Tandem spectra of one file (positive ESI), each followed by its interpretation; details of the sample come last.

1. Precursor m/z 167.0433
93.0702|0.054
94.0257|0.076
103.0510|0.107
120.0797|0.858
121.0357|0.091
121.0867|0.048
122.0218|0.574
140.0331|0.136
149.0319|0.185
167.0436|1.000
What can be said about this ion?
Precursor loses H2O to 149.0319, HCN to 140.0331, CH3NO to 122.0218. RT 0.7 min.

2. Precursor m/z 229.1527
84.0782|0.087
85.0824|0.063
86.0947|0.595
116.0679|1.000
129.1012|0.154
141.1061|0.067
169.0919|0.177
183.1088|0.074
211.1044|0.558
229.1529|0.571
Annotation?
Best ion formula, uncertain: C11H21N2O3+. This scan alone may not settle the call. Some main peaks are unassigned, so the spectrum may be mixed. RT 0.9 min.

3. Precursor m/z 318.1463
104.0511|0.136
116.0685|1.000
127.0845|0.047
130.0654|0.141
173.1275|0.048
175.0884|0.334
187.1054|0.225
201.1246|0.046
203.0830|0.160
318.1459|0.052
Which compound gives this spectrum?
Composition C13H24N3O4S+; not identified further. This scan alone may not settle the call. Some main peaks are unassigned, so the spectrum may be mixed. RT 0.6 min.

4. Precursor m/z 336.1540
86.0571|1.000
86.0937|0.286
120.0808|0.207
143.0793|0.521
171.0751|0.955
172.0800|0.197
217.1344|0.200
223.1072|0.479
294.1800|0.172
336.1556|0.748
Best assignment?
Best ion formula, uncertain: C16H22N3O5+. This scan alone may not settle the call. RT 1.2 min.

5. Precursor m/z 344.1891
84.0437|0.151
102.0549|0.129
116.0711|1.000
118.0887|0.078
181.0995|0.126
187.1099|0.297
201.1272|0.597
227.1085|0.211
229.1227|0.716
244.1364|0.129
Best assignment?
Ranked ion formulas (unconfirmed): C17H30NO4S+ 0.72. If right, neutral C17H29NO4S, [M+H]+. If C17H30NO4S+: peaks explained: 244.1364 C12H22NO2S+, 229.1227 C15H17O2+, 227.1085 C12H19O2S+, 201.1272 C14H17O+, 187.1099 C13H15O+, 181.0995 C14H13+, 116.0711 C5H10NO2+, 102.0549 C4H8NO2+, 84.0437 C4H6NO+. RT 0.5 min.

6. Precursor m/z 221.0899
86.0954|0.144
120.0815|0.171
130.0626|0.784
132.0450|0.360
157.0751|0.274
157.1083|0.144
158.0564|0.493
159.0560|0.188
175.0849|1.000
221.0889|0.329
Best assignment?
Ion C9H14N2NaO3+, likely [M+Na]+ of C9H14N2O3; structure open. (p = 0.71). RT 0.6 min.
Peak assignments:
- 86.0954: C5H12N+
- 130.0626: C7H9NNa+ loss of C2H5NO3
- 132.0450: C8H6NO+ loss of CH8NNaO2
- 158.0564: C8H9NNaO+ loss of CH5NO2
- 175.0849: C8H12N2NaO+ loss of CH2O2
- 221.0889: C9H14N2NaO3+ (precursor)

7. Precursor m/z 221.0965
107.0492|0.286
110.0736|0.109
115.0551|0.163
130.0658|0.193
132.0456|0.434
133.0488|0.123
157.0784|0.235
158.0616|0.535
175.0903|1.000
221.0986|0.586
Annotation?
Precursor loses CH2O2 to 175.0903. Fragments with one fitting formula: 115.0551 C9H7+. RT 0.5 min.

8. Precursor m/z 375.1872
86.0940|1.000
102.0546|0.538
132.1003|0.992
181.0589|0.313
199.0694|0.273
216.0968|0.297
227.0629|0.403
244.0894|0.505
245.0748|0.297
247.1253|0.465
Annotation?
Best ion formula, uncertain: C15H27N4O7+. (p = 0.58). RT 0.8 min.
Chance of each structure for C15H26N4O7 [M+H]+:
- Glu-Asn-Ile, CCC(C)C(NC(=O)C(CC(N)=O)NC(=O)C(N)CCC(=O)O)C(=O)O (14%)
- Gln-Asp-Ile, CCC(C)C(NC(=O)C(CC(=O)O)NC(=O)C(N)CCC(N)=O)C(=O)O (7%)
- something else (79%)
Peak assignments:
- 102.0546: C4H8NO2+
- 181.0589: C8H9N2O3+
- 199.0694: C8H11N2O4+
- 216.0968: C8H14N3O4+
- 227.0629: C4H11N4O7+
- 245.0748: C9H13N2O6+

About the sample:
Source given for the study: Homo sapiens
MS platform: maXis
Sample: extract: SPE, 100% methanol elution; strain: Clostridium bolteae CC43 001B; material: culture supernatant; setting: anaerobic; method: C18 reverse phase, positive ESI, maXis Impact HD; medium: brain heart infusion broth
Data set: HMP cultures full set
